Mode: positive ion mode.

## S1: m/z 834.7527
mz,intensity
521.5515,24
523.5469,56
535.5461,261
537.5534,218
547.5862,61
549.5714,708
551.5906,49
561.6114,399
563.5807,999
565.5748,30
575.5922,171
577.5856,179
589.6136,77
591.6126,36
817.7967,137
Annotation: Composition C52H100NO6+; not identified further. This scan alone may not settle the call. It comes off at 27.6 min.

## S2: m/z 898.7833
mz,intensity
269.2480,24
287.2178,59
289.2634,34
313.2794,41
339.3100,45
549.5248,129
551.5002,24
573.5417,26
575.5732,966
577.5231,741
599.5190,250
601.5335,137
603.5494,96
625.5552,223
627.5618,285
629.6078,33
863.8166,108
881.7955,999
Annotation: Ion formula probably C57H104NO6+. It comes off at 27.7 min.

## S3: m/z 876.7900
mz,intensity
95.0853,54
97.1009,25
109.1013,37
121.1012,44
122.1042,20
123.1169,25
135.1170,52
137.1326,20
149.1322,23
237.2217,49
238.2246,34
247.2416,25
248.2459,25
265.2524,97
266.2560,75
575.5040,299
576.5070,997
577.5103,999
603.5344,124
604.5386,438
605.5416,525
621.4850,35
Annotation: Ion formula probably C55H104NO6+. The selected precursor is its M+2 isotope peak. It comes off at 27.7 min.

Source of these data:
Source: Homo sapiens
MS platform: LTQ Orbitrap Velos
Study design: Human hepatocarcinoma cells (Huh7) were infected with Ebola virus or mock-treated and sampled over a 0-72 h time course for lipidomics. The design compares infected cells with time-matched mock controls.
Sample metadata: method: lipidomics LC-MS/MS positive mode, LTQ Orbitrap Velos; time: 48 h; extract: chloroform/methanol lipid phase (MPLEx); treatment: Ebola virus infection; material: hepatocarcinoma cell line cells
Project: Hepatocarcinoma cell line Lipidome response to Ebola (GNPS)
Keywords: omics, lipidomics, Ebola
MassIVE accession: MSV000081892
